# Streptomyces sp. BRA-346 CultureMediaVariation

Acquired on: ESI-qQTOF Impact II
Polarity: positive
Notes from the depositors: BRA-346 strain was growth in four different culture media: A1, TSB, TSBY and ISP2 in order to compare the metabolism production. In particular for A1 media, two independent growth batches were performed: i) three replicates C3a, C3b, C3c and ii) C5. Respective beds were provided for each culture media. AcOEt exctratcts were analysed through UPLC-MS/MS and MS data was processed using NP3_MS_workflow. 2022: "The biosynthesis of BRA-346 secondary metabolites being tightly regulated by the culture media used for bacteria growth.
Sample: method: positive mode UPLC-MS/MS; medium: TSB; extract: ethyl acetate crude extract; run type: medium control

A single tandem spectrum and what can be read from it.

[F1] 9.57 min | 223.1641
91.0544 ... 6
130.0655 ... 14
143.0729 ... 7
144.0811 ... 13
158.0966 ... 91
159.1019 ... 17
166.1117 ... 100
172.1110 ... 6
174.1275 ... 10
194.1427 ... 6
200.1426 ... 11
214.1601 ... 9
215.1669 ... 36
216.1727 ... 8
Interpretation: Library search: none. No confident formula.
